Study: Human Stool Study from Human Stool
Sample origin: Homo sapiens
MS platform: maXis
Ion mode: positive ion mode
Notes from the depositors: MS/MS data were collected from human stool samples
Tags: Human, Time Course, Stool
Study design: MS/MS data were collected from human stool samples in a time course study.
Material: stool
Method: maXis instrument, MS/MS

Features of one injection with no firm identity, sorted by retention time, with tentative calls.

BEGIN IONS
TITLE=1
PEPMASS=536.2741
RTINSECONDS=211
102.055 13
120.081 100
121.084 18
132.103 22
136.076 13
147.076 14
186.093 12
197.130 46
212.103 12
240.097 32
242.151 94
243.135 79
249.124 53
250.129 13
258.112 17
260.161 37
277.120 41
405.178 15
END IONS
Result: By mass alone: 136.076 C8H10NO+, 120.081 C8H10N+, 102.055 C4H8NO2+. Possible markers: 120.081 (phenylalanine immonium).

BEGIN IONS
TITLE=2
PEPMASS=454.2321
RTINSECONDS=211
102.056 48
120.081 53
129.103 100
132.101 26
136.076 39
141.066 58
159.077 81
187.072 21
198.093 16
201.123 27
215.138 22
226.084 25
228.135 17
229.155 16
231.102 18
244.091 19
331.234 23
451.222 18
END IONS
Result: Candidate ion formulas, none certain: C25H32N3O5+ (86% of fragment height). By mass alone: 136.076 C8H10NO+, 129.103 C6H13N2O+, 120.081 C8H10N+. Possible markers: 136.076 (tyrosine immonium), 120.081 (phenylalanine immonium).

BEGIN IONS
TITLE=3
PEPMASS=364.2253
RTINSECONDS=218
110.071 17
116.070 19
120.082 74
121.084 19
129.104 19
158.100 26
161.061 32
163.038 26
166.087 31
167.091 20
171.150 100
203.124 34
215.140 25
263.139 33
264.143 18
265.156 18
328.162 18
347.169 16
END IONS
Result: By mass alone: 171.150 C9H19N2O+, 116.070 C5H10NO2+.

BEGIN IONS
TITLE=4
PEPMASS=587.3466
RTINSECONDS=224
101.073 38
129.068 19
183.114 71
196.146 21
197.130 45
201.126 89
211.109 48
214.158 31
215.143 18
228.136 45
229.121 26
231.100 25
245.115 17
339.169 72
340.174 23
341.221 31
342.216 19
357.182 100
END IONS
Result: Unassigned.

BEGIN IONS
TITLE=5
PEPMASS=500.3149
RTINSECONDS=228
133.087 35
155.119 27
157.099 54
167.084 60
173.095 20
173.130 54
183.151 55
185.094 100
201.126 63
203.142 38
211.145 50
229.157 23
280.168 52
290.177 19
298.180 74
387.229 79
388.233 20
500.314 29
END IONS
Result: No confident match or formula.

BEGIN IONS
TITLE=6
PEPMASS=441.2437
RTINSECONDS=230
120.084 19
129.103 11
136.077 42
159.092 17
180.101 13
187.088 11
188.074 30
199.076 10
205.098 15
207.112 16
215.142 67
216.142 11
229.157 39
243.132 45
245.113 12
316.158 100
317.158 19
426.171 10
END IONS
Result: By mass alone: 129.103 C6H13N2O+.

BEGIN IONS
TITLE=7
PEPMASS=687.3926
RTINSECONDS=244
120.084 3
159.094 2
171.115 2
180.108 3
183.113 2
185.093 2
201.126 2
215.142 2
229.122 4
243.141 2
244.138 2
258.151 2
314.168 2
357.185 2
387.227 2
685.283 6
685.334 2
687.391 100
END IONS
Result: No confident match or formula.

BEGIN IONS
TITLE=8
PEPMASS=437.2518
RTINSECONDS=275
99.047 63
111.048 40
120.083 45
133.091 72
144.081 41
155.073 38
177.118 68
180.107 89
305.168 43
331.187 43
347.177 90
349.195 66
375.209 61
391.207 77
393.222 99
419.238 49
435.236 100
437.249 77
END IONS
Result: Precursor loses H2O to 419.238, C2H6O to 391.207. By mass alone: 144.081 C10H10N+.

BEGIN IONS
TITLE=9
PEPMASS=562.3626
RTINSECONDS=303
120.081 5 C8H10N+
157.133 17 C8H17N2O+
166.086 26 C9H12NO2+
180.102 8 C10H14NO2+
185.128 26 C9H17N2O2+
185.164 75 C10H21N2O+
186.130 5
186.168 8
199.180 12 C11H23N2O+
213.160 100
214.163 11
227.175 8 C12H23N2O2+
237.123 21 C12H17N2O3+
298.215 5 C20H28NO+
326.244 13
350.211 9
397.284 5 C25H37N2O2+
543.270 6
END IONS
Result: C29H48N5O6+; most likely C29H47N5O6 as [M+H]+. No structure assigned. Class: Polypeptides. Estimated probability 0.95.

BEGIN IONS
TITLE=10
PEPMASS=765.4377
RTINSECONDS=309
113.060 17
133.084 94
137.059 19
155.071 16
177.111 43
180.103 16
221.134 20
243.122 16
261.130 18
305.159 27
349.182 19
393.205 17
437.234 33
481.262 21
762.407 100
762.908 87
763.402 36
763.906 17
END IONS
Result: By mass alone: 113.060 C6H9O2+.

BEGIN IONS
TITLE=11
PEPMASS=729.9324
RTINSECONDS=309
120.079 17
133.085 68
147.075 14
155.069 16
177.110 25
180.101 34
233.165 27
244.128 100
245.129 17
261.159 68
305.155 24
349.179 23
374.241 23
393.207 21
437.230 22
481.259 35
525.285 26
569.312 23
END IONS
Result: Unassigned.

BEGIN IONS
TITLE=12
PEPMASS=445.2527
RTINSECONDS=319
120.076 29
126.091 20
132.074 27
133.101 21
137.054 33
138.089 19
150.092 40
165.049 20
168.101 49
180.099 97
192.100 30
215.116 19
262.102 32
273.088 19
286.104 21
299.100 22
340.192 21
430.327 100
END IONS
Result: By mass alone: 150.092 C9H12NO+, 133.101 C10H13+.

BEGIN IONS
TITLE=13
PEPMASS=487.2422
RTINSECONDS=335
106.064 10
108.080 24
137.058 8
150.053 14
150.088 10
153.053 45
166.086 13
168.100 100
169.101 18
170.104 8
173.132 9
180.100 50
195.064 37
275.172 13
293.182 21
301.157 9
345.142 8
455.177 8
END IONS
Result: Candidate ion formulas, none certain: C26H35N2O7+ (93% of fragment height). By mass alone: 173.132 C13H17+, 108.080 C7H10N+.

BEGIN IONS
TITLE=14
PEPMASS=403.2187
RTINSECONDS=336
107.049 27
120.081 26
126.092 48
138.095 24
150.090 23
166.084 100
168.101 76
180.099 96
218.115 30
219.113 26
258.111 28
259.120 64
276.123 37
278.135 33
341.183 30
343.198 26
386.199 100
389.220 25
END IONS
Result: Precursor loses C2H4O2 to 343.198. By mass alone: 120.081 C8H10N+. Possible markers: 120.081 (phenylalanine immonium).

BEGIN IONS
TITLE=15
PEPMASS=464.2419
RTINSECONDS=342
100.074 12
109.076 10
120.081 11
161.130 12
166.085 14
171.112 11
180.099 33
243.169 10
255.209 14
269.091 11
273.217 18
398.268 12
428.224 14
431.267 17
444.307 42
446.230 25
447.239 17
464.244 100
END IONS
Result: Precursor loses H2O to 446.230. By mass alone: 120.081 C8H10N+, 109.076 C6H9N2+. Possible markers: 120.081 (phenylalanine immonium).

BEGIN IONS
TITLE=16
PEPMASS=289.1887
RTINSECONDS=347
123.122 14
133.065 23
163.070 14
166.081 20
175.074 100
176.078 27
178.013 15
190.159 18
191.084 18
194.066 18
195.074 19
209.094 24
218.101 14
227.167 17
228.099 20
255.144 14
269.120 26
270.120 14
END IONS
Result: Candidate ion formulas, none certain: C17H25N2O2+ (29% of fragment height).

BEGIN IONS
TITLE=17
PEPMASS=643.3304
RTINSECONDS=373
150.091 30 C9H12NO+
168.101 35 C9H14NO2+
180.101 100 C10H14NO2+
181.103 16
273.156 23
275.174 34 C16H23N2O2+
291.170 39
293.187 35
301.154 18 C17H21N2O3+
303.169 21 C17H23N2O3+
305.184 19 C17H25N2O3+
331.165 24
351.148 16
375.159 16
432.208 27
500.241 26
518.249 17 C26H36N3O8+
643.329 29 precursor
END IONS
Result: Ion formula probably C28H47N6O11+. This spectrum alone may not be enough to confirm it. Estimated probability 0.63.

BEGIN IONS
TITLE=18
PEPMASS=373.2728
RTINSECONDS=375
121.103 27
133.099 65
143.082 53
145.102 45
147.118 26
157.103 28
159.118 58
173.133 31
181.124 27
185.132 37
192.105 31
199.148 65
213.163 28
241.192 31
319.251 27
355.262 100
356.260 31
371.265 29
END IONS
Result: The ion is C24H37O3+.

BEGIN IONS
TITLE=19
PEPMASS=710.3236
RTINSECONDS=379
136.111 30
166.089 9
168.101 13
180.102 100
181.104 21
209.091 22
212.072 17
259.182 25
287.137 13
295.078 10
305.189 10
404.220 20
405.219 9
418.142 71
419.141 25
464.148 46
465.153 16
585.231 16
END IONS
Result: By mass alone: 136.111 C9H14N+.

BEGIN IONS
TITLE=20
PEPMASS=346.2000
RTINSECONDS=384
150.095 9
157.097 10
159.120 8
180.101 20 C10H14NO2+
202.087 8
212.148 15
230.118 11 C14H16NO2+
231.136 8 C15H19O2+
237.132 10
240.051 12
240.137 10 C16H18NO+
257.139 14
258.143 22
282.183 11 C19H24NO+ (loss of CH2O2 + H2O)
286.183 11
300.194 100 C19H26NO2+ (loss of CH2O2)
301.198 23
346.203 15 precursor
END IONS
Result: Ion formula probably C20H28NO4+. Estimated probability 0.88.

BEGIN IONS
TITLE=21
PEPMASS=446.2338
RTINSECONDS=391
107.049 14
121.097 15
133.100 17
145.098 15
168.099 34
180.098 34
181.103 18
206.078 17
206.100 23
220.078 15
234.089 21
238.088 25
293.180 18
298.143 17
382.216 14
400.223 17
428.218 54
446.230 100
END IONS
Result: Precursor loses CH2O2 + H2O to 382.216. By mass alone: 133.100 C10H13+.

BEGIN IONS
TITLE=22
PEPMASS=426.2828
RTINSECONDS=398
124.076 21 C7H10NO+
126.093 22
136.110 59 C9H14N+
159.114 23
168.102 44 C9H14NO2+
173.130 30
259.172 30
284.142 21
290.213 35
302.136 29
303.167 51
344.258 41 C22H34NO2+ (loss of CH6O4)
345.171 22
372.248 30
390.263 64 C23H36NO4+ (loss of 2 H2O)
391.270 26
408.271 100 C23H38NO5+ (loss of H2O)
409.273 33
END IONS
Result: C23H40NO6+; most likely C23H39NO6 as [M+H]+. No structure assigned. Estimated probability 0.76.
Candidates for C23H39NO6 [M+H]+, with the chance of each: Prostaglandin E2 serinol amide, CCCCCC(O)C=CC1C(O)CC(=O)C1CC=CCCCC(=O)NC(CO)CO: 0.23; PGD2-dihydroxypropanylamine, CCCCCC(O)C=CC1C(=O)CC(O)C1CC=CCCCC(=O)NC(CO)CO: 0.04; not listed: 0.73

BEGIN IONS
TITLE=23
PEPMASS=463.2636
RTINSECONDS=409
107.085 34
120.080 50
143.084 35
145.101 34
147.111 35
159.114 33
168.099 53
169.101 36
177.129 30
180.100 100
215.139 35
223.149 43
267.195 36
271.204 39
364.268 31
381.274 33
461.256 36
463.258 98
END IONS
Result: By mass alone: 169.101 C13H13+, 147.111 C6H15N2O2+, 145.101 C11H13+, 143.084 C11H11+, 120.080 C8H10N+. Possible markers: 120.080 (phenylalanine immonium).

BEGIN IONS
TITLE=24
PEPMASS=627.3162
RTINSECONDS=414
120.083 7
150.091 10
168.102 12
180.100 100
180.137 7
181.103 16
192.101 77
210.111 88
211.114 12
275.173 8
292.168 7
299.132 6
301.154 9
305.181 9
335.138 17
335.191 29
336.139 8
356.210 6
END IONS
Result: By mass alone: 150.091 C9H12NO+.

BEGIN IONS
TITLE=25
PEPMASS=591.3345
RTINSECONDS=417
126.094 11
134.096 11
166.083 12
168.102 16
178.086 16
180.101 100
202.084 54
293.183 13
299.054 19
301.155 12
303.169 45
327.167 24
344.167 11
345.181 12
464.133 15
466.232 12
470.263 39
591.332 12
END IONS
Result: By mass alone: 134.096 C9H12N+.
